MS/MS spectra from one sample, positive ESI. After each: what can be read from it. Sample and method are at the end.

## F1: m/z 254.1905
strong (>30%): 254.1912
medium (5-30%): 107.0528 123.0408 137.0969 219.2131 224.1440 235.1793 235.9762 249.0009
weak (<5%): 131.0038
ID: Ion formula probably C18H24N+. This scan alone may not settle the call. It comes off at 5.3 min.

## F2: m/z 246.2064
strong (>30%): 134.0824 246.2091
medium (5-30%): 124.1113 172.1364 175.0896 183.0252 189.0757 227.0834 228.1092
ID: C13H28NO3+; most likely C13H27NO3 as [M+H]+. No structure assigned. It comes off at 5.3 min.

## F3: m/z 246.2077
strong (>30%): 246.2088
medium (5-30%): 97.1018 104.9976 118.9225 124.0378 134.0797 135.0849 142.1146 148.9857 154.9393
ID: Ion formula probably C13H28NO3+. This scan alone may not settle the call. It comes off at 5.3 min.

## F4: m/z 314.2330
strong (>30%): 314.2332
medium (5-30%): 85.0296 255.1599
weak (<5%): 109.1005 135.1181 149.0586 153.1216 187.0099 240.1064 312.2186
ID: Ion formula probably C17H32NO4+. It comes off at 5.4 min.

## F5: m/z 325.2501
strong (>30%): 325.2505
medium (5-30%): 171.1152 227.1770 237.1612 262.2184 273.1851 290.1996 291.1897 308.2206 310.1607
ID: Unknown. It comes off at 5.5 min.

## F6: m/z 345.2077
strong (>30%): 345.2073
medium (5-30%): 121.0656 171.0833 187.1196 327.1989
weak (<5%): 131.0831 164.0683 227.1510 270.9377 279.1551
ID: The ion is C21H29O4+. This scan alone may not settle the call. It comes off at 5.5 min.

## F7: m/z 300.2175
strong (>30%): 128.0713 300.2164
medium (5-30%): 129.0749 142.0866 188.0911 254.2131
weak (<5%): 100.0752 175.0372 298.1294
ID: Neutral losses: CH2O2 to 254.2131. By mass alone: 128.0713 C6H10NO2+. It comes off at 5.6 min.

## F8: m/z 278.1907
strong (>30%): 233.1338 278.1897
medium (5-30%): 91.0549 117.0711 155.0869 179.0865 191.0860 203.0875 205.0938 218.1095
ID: Neutral losses: C2H7N to 233.1338. By mass alone: 155.0869 C12H11+, 91.0549 C7H7+. It comes off at 5.7 min.

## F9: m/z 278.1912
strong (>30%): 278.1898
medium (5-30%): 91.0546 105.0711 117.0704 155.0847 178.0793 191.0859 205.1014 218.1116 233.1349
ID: Neutral losses: C2H7N to 233.1349. By mass alone: 117.0704 C9H9+, 91.0546 C7H7+. It comes off at 5.7 min.

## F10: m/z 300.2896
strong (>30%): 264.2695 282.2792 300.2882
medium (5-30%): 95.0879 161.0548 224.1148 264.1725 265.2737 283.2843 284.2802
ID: Neutral losses: H2O to 282.2792, 2 H2O to 264.2695. It comes off at 5.9 min.

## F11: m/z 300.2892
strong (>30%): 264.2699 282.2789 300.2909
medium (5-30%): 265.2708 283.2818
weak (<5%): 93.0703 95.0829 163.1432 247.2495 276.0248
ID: The ion is C18H38NO2+. This scan alone may not settle the call. It comes off at 6.0 min.

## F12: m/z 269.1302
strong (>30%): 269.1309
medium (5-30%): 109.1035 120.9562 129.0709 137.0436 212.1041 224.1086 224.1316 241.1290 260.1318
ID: Ion formula probably C16H17N2O2+. This scan alone may not settle the call. It comes off at 6.0 min.

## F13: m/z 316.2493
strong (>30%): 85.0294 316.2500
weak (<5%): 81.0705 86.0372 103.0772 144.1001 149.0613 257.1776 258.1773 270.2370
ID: The ion is C17H34NO4+. This scan alone may not settle the call. It comes off at 6.1 min.
Peak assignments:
  m/z 316.2500 precursor
  m/z 149.0613 C9H9O2+
  m/z 85.0294 C4H5O2+
  m/z 81.0705 C6H9+

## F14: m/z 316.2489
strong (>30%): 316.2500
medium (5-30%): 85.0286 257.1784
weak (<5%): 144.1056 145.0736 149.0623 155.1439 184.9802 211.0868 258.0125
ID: The ion is C17H34NO4+. This scan alone may not settle the call. It comes off at 6.1 min.
Peak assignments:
  m/z 316.2500 precursor
  m/z 155.1439 C10H19O+
  m/z 85.0286 C4H5O2+

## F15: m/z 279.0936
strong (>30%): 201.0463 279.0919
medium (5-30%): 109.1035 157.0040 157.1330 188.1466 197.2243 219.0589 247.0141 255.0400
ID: Neutral losses: C6H6 to 201.0463. It comes off at 6.3 min.

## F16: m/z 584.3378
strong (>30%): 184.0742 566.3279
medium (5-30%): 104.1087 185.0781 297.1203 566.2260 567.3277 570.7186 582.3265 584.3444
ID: Tentative formulas, best first: C29H50N3O7S+ (50% of fragment height). Neutral losses: H2O to 566.3279. It comes off at 6.7 min.

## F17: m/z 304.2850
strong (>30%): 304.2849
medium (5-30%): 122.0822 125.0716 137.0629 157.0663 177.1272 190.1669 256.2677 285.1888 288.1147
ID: Ion formula probably C17H38NO3+. This scan alone may not settle the call. Some main peaks are unassigned, so the spectrum may be mixed. It comes off at 6.8 min.

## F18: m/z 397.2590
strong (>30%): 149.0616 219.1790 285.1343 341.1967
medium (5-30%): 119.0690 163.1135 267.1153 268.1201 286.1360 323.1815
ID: [M+H]+ of C22H36O6; best candidate, uncertain: CC(C)(C)c1cc(CCC(=O)OCC(CO)(CO)CO)cc(C(C)(C)C)c1O. It comes off at 7.0 min.
Peak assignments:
  m/z 341.1967 C18H29O6+ (loss of C4H8)
  m/z 285.1343 C14H21O6+
  m/z 163.1135 C11H15O+
Possible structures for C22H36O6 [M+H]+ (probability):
  CC(C)(C)c1cc(CCC(=O)OCC(CO)(CO)CO)cc(C(C)(C)C)c1O: 0.68
  other: 0.32

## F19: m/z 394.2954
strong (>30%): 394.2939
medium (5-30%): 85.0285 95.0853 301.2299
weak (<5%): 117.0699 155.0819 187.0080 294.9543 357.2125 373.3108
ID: By mass alone: 117.0699 C9H9+, 85.0285 C4H5O2+. It comes off at 7.2 min.

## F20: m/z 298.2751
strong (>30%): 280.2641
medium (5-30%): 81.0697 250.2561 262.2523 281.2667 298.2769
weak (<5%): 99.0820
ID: The ion is C18H36NO2+. This scan alone may not settle the call. It comes off at 7.2 min.
Peak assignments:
  m/z 298.2769 precursor
  m/z 280.2641 C18H34NO+ (loss of H2O)
  m/z 81.0697 C6H9+

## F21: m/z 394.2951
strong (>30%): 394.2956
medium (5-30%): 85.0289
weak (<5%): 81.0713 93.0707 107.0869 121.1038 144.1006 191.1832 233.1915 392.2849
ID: Ion formula probably C23H40NO4+. This scan alone may not settle the call. It comes off at 7.3 min.
Peak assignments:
  m/z 394.2956 precursor
  m/z 233.1915 C16H25O+
  m/z 107.0869 C8H11+
  m/z 93.0707 C7H9+
  m/z 85.0289 C4H5O2+

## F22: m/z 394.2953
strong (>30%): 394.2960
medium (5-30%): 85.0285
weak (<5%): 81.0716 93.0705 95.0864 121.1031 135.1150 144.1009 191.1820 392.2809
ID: Ion formula probably C23H40NO4+. This scan alone may not settle the call. It comes off at 7.4 min.
Peak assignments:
  m/z 394.2960 precursor
  m/z 95.0864 C7H11+
  m/z 93.0705 C7H9+
  m/z 85.0285 C4H5O2+

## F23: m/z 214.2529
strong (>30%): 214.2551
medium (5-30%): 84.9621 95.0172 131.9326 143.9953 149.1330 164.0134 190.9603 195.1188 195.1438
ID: Ion formula probably C14H32N+. This scan alone may not settle the call. It comes off at 7.5 min.

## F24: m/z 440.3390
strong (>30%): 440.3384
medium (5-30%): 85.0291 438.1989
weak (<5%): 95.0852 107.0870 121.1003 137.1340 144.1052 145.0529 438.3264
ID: Ion formula probably C25H46NO5+. This scan alone may not settle the call. It comes off at 7.5 min.
Peak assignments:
  m/z 440.3384 precursor
  m/z 145.0529 C9H7NO+•
  m/z 137.1340 C10H17+
  m/z 107.0870 C8H11+
  m/z 95.0852 C7H11+
  m/z 85.0291 C4H5O2+

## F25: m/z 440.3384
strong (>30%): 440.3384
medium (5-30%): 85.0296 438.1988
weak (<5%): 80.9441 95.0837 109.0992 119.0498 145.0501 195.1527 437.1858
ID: Ion formula probably C25H46NO5+. This scan alone may not settle the call. It comes off at 7.5 min.

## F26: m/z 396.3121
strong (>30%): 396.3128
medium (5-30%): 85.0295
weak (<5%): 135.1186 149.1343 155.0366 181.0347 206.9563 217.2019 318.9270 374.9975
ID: Ion formula probably C23H42NO4+. Likely class: Fatty Acyls. It comes off at 7.5 min.
Peak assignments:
  m/z 396.3128 precursor
  m/z 85.0295 C4H5O2+

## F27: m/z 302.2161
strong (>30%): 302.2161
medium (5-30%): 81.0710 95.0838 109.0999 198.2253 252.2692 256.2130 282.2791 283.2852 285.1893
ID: Ion formula probably C16H32NO2S+. This scan alone may not settle the call. It comes off at 7.7 min.

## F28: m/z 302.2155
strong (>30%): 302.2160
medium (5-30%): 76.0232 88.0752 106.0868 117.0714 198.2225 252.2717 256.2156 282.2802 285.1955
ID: Ion formula probably C16H32NO2S+. This scan alone may not settle the call. It comes off at 7.8 min.

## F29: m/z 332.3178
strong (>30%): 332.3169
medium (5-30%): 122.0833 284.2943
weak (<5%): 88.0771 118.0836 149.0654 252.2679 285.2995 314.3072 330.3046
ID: Ion formula probably C19H42NO3+. This scan alone may not settle the call. It comes off at 7.8 min.

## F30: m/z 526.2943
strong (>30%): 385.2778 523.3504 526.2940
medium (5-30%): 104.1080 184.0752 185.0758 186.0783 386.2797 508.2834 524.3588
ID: Ion formula probably C27H45NO7P+. It comes off at 8.0 min.

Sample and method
Species: Mus musculus
Mass spectrometer: Bruker impact HD (Q-TOF)
Sample metadata: time: embryonic day 17.5; material: placenta
Title: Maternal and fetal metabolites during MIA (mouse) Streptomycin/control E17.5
